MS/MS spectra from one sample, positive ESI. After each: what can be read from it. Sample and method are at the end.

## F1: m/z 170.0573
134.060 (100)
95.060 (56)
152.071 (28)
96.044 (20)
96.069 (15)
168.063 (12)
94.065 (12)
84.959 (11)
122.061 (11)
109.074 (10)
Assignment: Tentative composition C6H13KNO2+. This ion alone may not settle the call. Much of the strong signal is not assigned to this ion. Retention time: 14 s.

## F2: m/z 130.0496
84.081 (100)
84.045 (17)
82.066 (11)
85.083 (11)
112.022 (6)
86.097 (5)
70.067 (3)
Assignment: Ion formula C5H8NO3+; adduct and structure open. Much of the strong signal is not assigned to this ion. Retention time: 16 s.

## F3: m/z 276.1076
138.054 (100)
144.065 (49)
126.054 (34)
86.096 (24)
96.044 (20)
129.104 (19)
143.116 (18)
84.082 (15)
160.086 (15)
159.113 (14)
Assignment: Tentative composition C11H18NO7+. Retention time: 22 s.
Ranked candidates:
N-Acetylmuramic Acid, CC(=O)NC1C(O)OC(CO)C(O)C1OC(C)C(=O)O as [M+H-H2O]+, p=0.30
(5-acetamido-3,4,6-trihydroxyoxan-2-yl)methyl prop-2-enoate, C=CC(=O)OCC1OC(O)C(NC(C)=O)C(O)C1O as [M+H]+, p=0.06
not listed, p=0.64
Fragment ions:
84.082 = C5H10N+ loss of C6H8O7
86.096 = C5H12N+ loss of C6H6O7
96.044 = C5H6NO+ loss of C6H12O6
126.054 = C6H8NO2+ loss of C5H10O5
138.054 = C7H8NO2+ loss of C4H10O5
144.065 = C6H10NO3+ loss of C5H8O4

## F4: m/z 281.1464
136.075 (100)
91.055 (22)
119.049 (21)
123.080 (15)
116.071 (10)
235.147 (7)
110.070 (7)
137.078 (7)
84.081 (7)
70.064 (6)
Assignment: [M+H]+ of C14H20N2O4; a weak lead is Tyrosyl-Valine, CC(C)C(NC(=O)C(N)Cc1ccc(O)cc1)C(=O)O or something close to it. Likely class: Carboxylic acids and derivatives. Retention time: 39 s.
Ranked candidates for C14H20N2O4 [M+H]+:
Tyrosyl-Valine, CC(C)C(NC(=O)C(N)Cc1ccc(O)cc1)C(=O)O, p=0.52
Val-Tyr, CC(C)C(N)C(=O)NC(Cc1ccc(O)cc1)C(=O)O, p=0.04
not listed, p=0.44
Fragment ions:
70.064 = C4H8N+
84.081 = C5H10N+ loss of C9H11NO4
91.055 = C7H7+ loss of C7H14N2O4
116.071 = C5H10NO2+ loss of C9H11NO2
119.049 = C8H7O+ loss of C6H14N2O3
136.075 = C8H10NO+ loss of C6H11NO3

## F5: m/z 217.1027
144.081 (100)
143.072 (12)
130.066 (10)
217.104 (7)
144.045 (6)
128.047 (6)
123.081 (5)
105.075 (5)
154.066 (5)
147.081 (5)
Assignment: Unknown. Retention time: 98 s.

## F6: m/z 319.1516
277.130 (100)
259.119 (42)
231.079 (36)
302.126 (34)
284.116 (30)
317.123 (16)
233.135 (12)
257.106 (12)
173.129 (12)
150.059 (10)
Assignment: Tentative composition C14H19N6O3+. Retention time: 131 s.
Fragment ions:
259.119 = C13H15N4O2+ loss of CH4N2O
277.130 = C13H17N4O3+ loss of CH2N2
284.116 = C14H14N5O2+ loss of H2O + NH3
302.126 = C14H16N5O3+ loss of NH3

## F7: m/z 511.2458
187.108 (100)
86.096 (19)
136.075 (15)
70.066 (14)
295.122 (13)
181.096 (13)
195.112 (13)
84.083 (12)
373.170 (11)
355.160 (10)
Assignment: Low-mass fragments fit 86.096 C5H12N+, 70.066 C4H8N+. Retention time: 200 s.

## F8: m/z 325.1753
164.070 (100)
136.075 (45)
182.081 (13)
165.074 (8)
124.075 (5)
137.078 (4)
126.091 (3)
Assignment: Tentative composition C16H25N2O5+. The call may need more than this one scan. Retention time: 219 s.
Fragment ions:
124.075 = C7H10NO+
136.075 = C8H10NO+ loss of C8H15NO4
164.070 = C9H10NO2+ loss of C7H15NO3
182.081 = C9H12NO3+ loss of C7H13NO2

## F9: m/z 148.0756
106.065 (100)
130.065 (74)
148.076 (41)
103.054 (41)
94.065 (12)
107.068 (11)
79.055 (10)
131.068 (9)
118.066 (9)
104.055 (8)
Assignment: [M+H]+ of C9H9NO, probably O=C1CCc2ccccc2N1. Likely class: Quinolines and derivatives. Retention time: 219 s.
Ranked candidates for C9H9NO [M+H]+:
O=C1CCc2ccccc2N1, p=0.82
not listed, p=0.18
Fragment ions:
79.055 = C6H7+ loss of C3H3NO
94.065 = C6H8N+ loss of C3H2O
103.054 = C8H7+ loss of CH3NO
106.065 = C7H8N+ loss of C2H2O
118.066 = C8H8N+ loss of CH2O
130.065 = C9H8N+ loss of H2O
148.076 = precursor

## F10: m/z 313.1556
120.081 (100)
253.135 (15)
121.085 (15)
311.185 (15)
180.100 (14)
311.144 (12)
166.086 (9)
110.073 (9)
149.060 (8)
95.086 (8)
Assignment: [M+H]+ of C18H20N2O3; a weak lead is Phe-Phe, NC(Cc1ccccc1)C(=O)NC(Cc1ccccc1)C(=O)O or something close to it. Likely class: Carboxylic acids and derivatives. Retention time: 221 s.
Ranked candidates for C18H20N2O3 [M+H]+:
Phe-Phe, NC(Cc1ccccc1)C(=O)NC(Cc1ccccc1)C(=O)O, p=0.58
not listed, p=0.42
Fragment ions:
95.086 = C7H11+
120.081 = C8H10N+ loss of C10H11NO3
149.060 = C9H9O2+ loss of C9H12N2O
166.086 = C9H12NO2+ loss of C9H9NO
253.135 = C16H17N2O+ loss of C2H4O2

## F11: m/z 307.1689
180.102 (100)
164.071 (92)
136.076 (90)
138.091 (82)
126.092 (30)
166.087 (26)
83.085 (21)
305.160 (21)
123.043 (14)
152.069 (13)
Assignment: Tentative formulas, best first: C13H27N2O4S+ 0.18. Low-mass fragments fit 126.092 C7H12NO+, 83.085 C6H11+. Retention time: 234 s.

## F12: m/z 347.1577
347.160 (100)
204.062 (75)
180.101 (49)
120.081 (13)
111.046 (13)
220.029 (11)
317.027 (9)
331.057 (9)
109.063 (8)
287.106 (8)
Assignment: Low-mass fragments fit 120.081 C8H10N+. Retention time: 236 s.

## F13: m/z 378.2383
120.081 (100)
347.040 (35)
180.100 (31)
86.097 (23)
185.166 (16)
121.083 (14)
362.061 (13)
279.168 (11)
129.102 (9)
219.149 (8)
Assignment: C20H32N3O4+; most likely C20H31N3O4 as [M+H]+. No structure assigned. Retention time: 237 s.
Ranked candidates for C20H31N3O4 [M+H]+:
Val-Phe-Ile, CCC(C)C(NC(=O)C(Cc1ccccc1)NC(=O)C(N)C(C)C)C(=O)O, p=0.10
Phe-Val-Ile, CCC(C)C(NC(=O)C(NC(=O)C(N)Cc1ccccc1)C(C)C)C(=O)O, p=0.10
Val-Phe-Leu, CC(C)CC(NC(=O)C(Cc1ccccc1)NC(=O)C(N)C(C)C)C(=O)O, p=0.03
not listed, p=0.77
Fragment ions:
86.097 = C5H12N+
120.081 = C8H10N+
129.102 = C6H13N2O+
180.100 = C10H14NO2+ loss of C10H18N2O2
185.166 = C10H21N2O+ loss of C10H11NO3
219.149 = C13H19N2O+ loss of C7H13NO3
279.168 = C15H23N2O3+ loss of C5H9NO

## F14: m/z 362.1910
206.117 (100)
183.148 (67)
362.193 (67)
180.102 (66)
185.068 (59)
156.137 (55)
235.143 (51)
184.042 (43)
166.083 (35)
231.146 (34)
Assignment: Unassigned. Retention time: 243 s.

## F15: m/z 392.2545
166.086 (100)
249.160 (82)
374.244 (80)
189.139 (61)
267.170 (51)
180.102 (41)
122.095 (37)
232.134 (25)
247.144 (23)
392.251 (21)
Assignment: C21H34N3O4+; most likely C21H33N3O4 as [M+H]+. No structure assigned. Retention time: 245 s.
Fragment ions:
122.095 = C8H12N+
166.086 = C9H12NO2+
180.102 = C10H14NO2+
189.139 = C12H17N2+
232.134 = C14H18NO2+ loss of C7H16N2O2
247.144 = C14H19N2O2+ loss of C7H15NO2
249.160 = C14H21N2O2+ loss of C7H13NO2
267.170 = C14H23N2O3+ loss of C7H11NO
374.244 = C21H32N3O3+ loss of H2O
392.251 = precursor

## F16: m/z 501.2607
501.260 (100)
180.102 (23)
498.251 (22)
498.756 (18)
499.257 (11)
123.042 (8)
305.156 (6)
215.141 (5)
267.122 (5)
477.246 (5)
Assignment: No annotation. Retention time: 245 s.

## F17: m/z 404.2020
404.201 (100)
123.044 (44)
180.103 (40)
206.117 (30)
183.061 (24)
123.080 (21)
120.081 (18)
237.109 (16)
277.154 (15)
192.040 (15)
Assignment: Tentative composition C20H31NNaO6+. This ion alone may not settle the call. Retention time: 245 s.
Fragment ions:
120.081 = C8H10N+
180.103 = C10H14NO2+
183.061 = C7H12NaO4+
404.201 = precursor

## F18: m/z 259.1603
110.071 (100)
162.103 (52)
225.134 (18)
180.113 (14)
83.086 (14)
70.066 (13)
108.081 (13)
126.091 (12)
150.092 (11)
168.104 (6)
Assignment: Low-mass fragments fit 108.081 C7H10N+, 70.066 C4H8N+. Retention time: 246 s.

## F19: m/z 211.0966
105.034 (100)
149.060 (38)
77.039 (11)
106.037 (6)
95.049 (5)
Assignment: [M+H]+ of C11H14O4, probably 2-(2-Hydroxyethoxy)ethyl benzoate, O=C(OCCOCCO)c1ccccc1. Likely class: Benzene and substituted derivatives. Retention time: 250 s.
Ranked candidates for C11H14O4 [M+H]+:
2-(2-Hydroxyethoxy)ethyl benzoate, O=C(OCCOCCO)c1ccccc1, p=0.75
not listed, p=0.25
Fragment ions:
77.039 = C6H5+ phenyl
95.049 = C6H7O+ loss of C5H8O3
105.034 = C7H5O+ benzoyl
149.060 = C9H9O2+ loss of C2H6O2

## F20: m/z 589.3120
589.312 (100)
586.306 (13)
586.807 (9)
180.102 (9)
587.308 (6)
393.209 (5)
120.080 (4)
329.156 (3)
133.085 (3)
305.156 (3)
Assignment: Not annotated. Retention time: 253 s.

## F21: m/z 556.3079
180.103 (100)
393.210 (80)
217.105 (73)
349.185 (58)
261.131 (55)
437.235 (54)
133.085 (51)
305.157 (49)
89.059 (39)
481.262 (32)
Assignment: Low-mass fragments fit 89.059 C4H9O2+. Retention time: 254 s.

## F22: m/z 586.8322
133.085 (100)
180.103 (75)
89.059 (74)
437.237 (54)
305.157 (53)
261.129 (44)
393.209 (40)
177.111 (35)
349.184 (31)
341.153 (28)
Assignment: Low-mass fragments fit 89.059 C4H9O2+. Retention time: 257 s.

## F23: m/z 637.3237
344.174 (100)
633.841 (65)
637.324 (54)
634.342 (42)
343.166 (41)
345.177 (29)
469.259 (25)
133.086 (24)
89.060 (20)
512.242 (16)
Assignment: Low-mass fragments fit 89.060 C4H9O2+. Retention time: 263 s.

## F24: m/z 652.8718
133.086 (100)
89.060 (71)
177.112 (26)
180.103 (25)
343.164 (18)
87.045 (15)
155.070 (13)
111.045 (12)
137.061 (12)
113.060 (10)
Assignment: Low-mass fragments fit 89.060 C4H9O2+, 87.045 C4H7O2+. Retention time: 265 s.

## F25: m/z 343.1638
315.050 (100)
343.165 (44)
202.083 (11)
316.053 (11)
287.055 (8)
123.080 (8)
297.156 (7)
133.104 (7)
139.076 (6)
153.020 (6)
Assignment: Ion formula C17H24N2NaO4+; adduct and structure open. This ion alone may not settle the call. Much of the strong signal is not assigned to this ion. Retention time: 266 s.

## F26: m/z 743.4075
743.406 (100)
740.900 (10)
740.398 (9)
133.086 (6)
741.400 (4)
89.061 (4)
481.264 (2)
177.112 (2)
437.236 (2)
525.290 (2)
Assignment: Low-mass fragments fit 89.061 C4H9O2+. Retention time: 271 s.

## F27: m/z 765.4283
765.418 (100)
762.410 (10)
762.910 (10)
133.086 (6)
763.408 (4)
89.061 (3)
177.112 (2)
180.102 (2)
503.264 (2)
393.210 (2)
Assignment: Low-mass fragments fit 89.061 C4H9O2+. Retention time: 272 s.

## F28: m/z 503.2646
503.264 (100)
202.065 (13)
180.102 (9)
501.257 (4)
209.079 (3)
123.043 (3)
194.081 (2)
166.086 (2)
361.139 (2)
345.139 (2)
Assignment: Not annotated. Retention time: 273 s.

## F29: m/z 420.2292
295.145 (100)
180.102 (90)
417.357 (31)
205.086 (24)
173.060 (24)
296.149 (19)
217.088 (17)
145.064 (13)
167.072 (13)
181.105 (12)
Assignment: Tentative composition C25H30N3O3+. A better scan would help confirm this. Retention time: 275 s.
Fragment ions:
145.064 = C10H9O+
167.072 = C9H11O3+
173.060 = C11H9O2+
180.102 = C10H14NO2+
205.086 = C12H13O3+
217.088 = C13H13O3+
295.145 = C18H19N2O2+ loss of C7H11NO

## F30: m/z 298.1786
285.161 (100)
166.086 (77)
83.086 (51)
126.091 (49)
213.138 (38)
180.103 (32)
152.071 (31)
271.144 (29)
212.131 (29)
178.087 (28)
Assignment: Low-mass fragments fit 83.086 C6H11+. Retention time: 279 s.

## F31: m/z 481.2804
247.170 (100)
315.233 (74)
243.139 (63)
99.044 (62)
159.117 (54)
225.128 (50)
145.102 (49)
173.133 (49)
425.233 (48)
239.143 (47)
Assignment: C26H41O8+; most likely C26H40O8 as [M+H]+. No structure assigned. A better scan would help confirm this. Retention time: 282 s.
Fragment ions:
99.044 = C5H7O2+
145.102 = C11H13+
159.117 = C12H15+
173.133 = C13H17+
225.128 = C16H17O+
239.143 = C17H19O+
243.139 = C16H19O2+
247.170 = C16H23O2+
315.233 = C21H31O2+ loss of C5H10O6

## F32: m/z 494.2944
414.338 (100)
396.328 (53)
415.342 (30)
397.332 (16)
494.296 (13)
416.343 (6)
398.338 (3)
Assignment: C27H44NO5S+; most likely C27H43NO5S as [M+H]+. No structure assigned. Retention time: 282 s.
Fragment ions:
396.328 = C27H42NO+ loss of H2O4S
414.338 = C27H44NO2+ loss of SO3
494.296 = precursor

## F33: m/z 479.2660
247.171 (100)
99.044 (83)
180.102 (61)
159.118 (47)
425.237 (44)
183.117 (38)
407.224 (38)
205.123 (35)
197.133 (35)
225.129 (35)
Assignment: C26H39O8+; most likely C26H38O8 as [M+H]+. No structure assigned. A better scan would help confirm this. Retention time: 283 s.
Ranked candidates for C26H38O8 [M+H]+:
C=C1CC2C(C)(CCC(=O)O)C(C(C)(C)O)CCC2(C)C2C(=O)OC(C)(C(=O)OC)C(=O)C12C, p=0.15
C=C1CC2C(C)(CCC(=O)O)C(C(C)(C)O)CCC2(C)C2(C(=O)OC)C(=O)C(C)(O)C(=O)C12C, p=0.03
not listed, p=0.82
Fragment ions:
99.044 = C5H7O2+
183.117 = C14H15+
197.133 = C15H17+
205.123 = C13H17O2+
225.129 = C16H17O+
247.171 = C16H23O2+
407.224 = C26H31O4+ loss of H8O4

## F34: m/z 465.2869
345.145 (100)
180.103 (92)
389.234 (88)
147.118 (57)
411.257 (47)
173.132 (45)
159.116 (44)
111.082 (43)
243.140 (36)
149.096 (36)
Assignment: Losses from the precursor: 3 H2O to 411.257. Low-mass fragments fit 173.132 C13H17+, 147.118 C11H15+, 111.082 C7H11O+. Retention time: 284 s.

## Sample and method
Source: Homo sapiens
Instrument: maXis
Sample: method: C18 RP-UHPLC, positive ESI, Bruker maXis Impact HD; material: feces (swab extract); extract: 90% ethanol, resuspended in 50% methanol
Title: feeding study
